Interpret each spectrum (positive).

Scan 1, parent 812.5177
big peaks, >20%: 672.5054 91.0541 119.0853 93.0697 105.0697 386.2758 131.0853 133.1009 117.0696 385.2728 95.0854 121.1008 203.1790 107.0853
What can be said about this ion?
Composition C47H75NO8P+; not identified further. Likely class: Glycerophospholipids. Observed at 48.5 min.
Peaks: 385.2728 C25H37O3+; 203.1790 C15H23+; 133.1009 C10H13+; 131.0853 C10H11+; 121.1008 C9H13+; 119.0853 C9H11+; 117.0696 C9H9+; 107.0853 C8H11+; 105.0697 C8H9+; 95.0854 C7H11+; 93.0697 C7H9+; 91.0541 C7H7+

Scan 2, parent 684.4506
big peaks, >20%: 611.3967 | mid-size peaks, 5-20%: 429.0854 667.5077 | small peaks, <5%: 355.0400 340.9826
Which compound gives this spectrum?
Reads as siloxane background ion. This scan alone may not settle the call. Observed at 48.7 min.

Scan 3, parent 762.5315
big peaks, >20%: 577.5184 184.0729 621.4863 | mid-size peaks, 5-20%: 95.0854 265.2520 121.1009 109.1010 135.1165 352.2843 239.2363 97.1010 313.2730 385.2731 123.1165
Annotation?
By mass alone: 135.1165 C10H15+, 123.1165 C9H15+, 121.1009 C9H13+, 109.1010 C8H13+, 97.1010 C7H13+, 95.0854 C7H11+. Observed at 48.9 min.

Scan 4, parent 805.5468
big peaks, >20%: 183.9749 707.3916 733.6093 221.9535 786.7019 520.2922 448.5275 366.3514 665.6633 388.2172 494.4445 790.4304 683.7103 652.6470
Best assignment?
Tentative composition C45H78N2O8P+. Another ion of the same compound would help confirm this. Observed at 49.0 min.

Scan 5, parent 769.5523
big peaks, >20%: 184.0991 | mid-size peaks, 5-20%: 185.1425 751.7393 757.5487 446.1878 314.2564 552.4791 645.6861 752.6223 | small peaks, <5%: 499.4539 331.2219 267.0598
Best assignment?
Tentative composition C43H79NO8P+. The selected precursor is its M+1 isotope peak. Observed at 49.3 min.

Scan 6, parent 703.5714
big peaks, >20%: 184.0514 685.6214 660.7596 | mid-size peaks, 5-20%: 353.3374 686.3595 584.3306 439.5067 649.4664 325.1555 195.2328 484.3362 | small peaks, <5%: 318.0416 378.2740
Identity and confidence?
Tentative composition C39H80N2O6P+. Observed at 49.6 min.

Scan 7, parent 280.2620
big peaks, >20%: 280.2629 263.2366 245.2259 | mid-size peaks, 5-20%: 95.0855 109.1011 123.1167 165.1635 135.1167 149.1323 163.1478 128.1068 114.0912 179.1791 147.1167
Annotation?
Likely the lipid FA 18:2 amide (C18H33NO, [M+H]+). Observed at 50.2 min.
Peaks: 280.2629 C18H34NO+ (precursor); 263.2366 C18H31O+ (NH3 lost); 245.2259 C18H29+ (H2O + NH3 lost); 179.1791 C13H23+; 165.1635 C12H21+; 163.1478 C12H19+; 149.1323 C11H17+; 147.1167 C11H15+; 135.1167 C10H15+; 128.1068 C7H14NO+; 123.1167 C9H15+; 114.0912 C6H12NO+; 109.1011 C8H13+; 95.0855 C7H11+

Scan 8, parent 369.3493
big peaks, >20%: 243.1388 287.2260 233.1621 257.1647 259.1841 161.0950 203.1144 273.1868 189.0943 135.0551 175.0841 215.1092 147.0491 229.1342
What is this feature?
Composition C27H45+; not identified further. This scan alone may not settle the call. Much of the strong signal is not assigned to this ion. Observed at 50.9 min.

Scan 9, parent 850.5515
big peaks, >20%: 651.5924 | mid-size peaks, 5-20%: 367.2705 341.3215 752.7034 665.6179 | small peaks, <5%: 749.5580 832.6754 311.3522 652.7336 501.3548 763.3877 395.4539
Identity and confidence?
Tentative composition C45H82NNaO10P+. Another ion of the same compound would help confirm this. Observed at 51.0 min.
Peaks: 665.6179 C44H82NaO2+; 367.2705 C21H37NO4+•

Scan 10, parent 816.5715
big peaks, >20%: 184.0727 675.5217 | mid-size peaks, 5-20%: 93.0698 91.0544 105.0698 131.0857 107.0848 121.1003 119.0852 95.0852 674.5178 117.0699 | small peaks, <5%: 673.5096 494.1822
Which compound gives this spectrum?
Tentatively the lipid PS 38:2 (C44H82NO10P, [M+H]+). This scan alone may not settle the call. Observed at 51.0 min.
Peaks: 184.0727 C5H15NO4P+; 131.0857 C10H11+; 121.1003 C9H13+; 119.0852 C9H11+; 117.0699 C9H9+; 107.0848 C8H11+; 105.0698 C8H9+; 95.0852 C7H11+; 93.0698 C7H9+; 91.0544 C7H7+

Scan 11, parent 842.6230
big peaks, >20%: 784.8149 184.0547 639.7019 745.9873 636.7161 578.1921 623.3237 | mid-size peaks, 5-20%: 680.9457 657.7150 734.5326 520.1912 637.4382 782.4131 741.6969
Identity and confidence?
Tentative composition C47H89NO9P+. This scan alone may not settle the call. Much of the strong signal is not assigned to this ion. Observed at 51.5 min.

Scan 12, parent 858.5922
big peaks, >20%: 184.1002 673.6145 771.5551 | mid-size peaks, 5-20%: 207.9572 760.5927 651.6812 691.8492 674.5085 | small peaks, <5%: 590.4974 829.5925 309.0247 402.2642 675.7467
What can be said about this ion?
Tentative composition C50H85NO8P+. This scan alone may not settle the call. Observed at 51.7 min.
Peaks: 674.5085 C37H73NO7P+

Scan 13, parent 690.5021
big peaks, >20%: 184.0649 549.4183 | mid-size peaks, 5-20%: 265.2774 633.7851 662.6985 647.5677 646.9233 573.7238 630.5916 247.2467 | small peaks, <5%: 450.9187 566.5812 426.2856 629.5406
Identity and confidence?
Tentative composition C37H73NO8P+. Observed at 52.3 min.

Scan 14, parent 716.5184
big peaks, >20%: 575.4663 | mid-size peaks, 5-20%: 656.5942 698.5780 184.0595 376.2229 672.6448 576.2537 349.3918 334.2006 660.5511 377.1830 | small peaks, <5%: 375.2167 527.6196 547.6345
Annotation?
Tentative composition C39H75NO8P+. Likely class: Glycerophospholipids. Observed at 52.6 min.
Peaks: 575.4663 C36H63O5+; 376.2229 C18H35NO5P+; 375.2167 C22H31O5+; 334.2006 C19H28NO4+; 184.0595 C8H10NO4+

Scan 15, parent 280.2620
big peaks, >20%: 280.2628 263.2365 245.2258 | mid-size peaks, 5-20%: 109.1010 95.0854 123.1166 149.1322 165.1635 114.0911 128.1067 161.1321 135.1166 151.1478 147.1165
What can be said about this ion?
Likely the lipid FA 18:2 amide (C18H33NO, [M+H]+). Observed at 53.0 min.
Peaks: 280.2628 C18H34NO+ (precursor); 263.2365 C18H31O+ (NH3 lost); 245.2258 C18H29+ (H2O + NH3 lost); 165.1635 C12H21+; 151.1478 C11H19+; 149.1322 C11H17+; 147.1165 C11H15+; 135.1166 C10H15+; 128.1067 C7H14NO+; 123.1166 C9H15+; 114.0911 C6H12NO+; 109.1010 C8H13+; 95.0854 C7H11+

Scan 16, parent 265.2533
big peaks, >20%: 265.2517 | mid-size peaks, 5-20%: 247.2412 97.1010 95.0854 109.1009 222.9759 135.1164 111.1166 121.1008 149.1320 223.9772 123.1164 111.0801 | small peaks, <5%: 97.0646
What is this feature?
By mass alone: 149.1320 C11H17+, 135.1164 C10H15+, 123.1164 C9H15+, 121.1008 C9H13+, 111.1166 C8H15+, 109.1009 C8H13+, 97.1010 C7H13+, 97.0646 C6H9O+, 95.0854 C7H11+. Observed at 53.7 min.

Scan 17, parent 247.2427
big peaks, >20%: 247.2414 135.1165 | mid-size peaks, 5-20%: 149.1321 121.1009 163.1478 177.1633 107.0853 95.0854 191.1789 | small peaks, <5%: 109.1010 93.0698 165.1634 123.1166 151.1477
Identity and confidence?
By mass alone: 165.1634 C12H21+, 163.1478 C12H19+, 151.1477 C11H19+, 149.1321 C11H17+, 135.1165 C10H15+, 123.1166 C9H15+, 121.1009 C9H13+, 109.1010 C8H13+, 107.0853 C8H11+, 95.0854 C7H11+, 93.0698 C7H9+. Observed at 53.7 min.

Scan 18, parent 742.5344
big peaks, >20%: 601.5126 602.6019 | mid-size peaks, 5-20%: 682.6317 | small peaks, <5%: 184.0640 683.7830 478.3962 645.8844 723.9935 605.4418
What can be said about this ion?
Tentative composition C41H77NO8P+. Likely class: Glycerophospholipids. Observed at 53.7 min.

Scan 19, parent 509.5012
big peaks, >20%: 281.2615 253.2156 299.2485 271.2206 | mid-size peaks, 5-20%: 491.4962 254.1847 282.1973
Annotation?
Composition C32H65N2O2+; not identified further. This scan alone may not settle the call. Observed at 53.8 min.

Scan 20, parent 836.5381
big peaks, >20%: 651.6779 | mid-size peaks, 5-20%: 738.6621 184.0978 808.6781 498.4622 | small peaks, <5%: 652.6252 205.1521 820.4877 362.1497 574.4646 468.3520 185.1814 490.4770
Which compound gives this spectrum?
Tentative composition C46H79NO10P+. This scan alone may not settle the call. Much of the strong signal is not assigned to this ion. Observed at 54.3 min.

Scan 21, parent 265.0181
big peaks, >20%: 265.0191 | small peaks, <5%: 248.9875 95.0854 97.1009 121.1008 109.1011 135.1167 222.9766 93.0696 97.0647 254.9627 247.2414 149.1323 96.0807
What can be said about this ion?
Unknown. Observed at 55.3 min.

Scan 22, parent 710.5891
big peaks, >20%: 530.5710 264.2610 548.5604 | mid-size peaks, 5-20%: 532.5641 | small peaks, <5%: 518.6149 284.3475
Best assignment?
Tentative composition C42H80NO7+. This scan alone may not settle the call. Observed at 55.4 min.

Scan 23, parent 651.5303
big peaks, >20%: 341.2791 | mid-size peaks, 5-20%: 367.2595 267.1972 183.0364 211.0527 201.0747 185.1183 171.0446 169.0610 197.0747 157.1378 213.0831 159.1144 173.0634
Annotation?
Composition C43H71O4+; not identified further. This scan alone may not settle the call. Much of the strong signal is not assigned to this ion. Observed at 55.5 min.

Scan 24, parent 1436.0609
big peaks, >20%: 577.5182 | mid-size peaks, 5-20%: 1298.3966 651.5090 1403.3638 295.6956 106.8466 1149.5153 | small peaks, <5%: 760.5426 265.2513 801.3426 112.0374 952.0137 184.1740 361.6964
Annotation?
Tentative composition C78H153N2O16P2+. Another ion of the same compound would help confirm this. Much of the strong signal is not assigned to this ion. Observed at 55.6 min.

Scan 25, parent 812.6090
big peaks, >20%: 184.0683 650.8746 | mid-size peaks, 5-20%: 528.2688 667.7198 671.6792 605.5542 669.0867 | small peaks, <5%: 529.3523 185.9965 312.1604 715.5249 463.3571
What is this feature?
Tentative composition C46H87NO8P+. Much of the strong signal is not assigned to this ion. Observed at 56.2 min.

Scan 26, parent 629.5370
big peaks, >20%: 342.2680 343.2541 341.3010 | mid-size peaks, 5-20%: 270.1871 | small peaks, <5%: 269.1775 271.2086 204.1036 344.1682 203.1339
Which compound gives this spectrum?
Tentative composition C41H71O4+. The selected precursor is its M+2 isotope peak. Observed at 56.3 min.

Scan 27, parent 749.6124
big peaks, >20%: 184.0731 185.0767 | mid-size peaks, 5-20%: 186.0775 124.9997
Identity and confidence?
Candidate ion formulas, none certain: C41H86N2O7P+ (score 0.46, explains 91%). Observed at 56.5 min.

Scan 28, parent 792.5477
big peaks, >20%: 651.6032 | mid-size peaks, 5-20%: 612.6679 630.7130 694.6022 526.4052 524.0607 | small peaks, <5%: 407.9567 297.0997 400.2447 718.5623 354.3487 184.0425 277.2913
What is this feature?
Tentative composition C45H79NO8P+. This scan alone may not settle the call. Much of the strong signal is not assigned to this ion. Observed at 57.0 min.

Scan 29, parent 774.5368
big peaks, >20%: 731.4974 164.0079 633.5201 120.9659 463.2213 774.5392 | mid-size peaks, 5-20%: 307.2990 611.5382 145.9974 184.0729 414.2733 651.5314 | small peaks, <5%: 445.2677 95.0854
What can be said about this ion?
Tentative composition C43H78NNaO7P+. This scan alone may not settle the call. Observed at 57.8 min.
Peaks: 774.5392 C43H78NNaO7P+ (precursor); 731.4974 C41H73NaO7P+ (C2H5N lost); 633.5201 C41H70NaO3+; 463.2213 C23H37NaO6P+; 414.2733 C20H42NNaO4P+; 307.2990 C21H39O+; 164.0079 C2H8NNaO4P+; 145.9974 C2H6NNaO3P+

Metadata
Organism or sample type: Mus musculus
MS platform: LTQ Orbitrap Velos
Preparation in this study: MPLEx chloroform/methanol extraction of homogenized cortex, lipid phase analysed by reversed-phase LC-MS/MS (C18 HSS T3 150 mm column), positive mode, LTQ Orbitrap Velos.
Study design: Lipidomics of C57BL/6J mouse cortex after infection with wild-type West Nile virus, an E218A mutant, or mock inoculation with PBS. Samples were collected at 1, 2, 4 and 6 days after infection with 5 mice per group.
Sample: extract: MPLEx chloroform/methanol, lipid phase; treatment: wild-type West Nile virus; strain: C57BL/6J; material: brain cortex; method: LC-MS/MS lipidomics, positive mode, C18 150 mm; time: 1 days
Dataset: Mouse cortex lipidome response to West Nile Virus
Keywords: omics, lipidomics, WNV
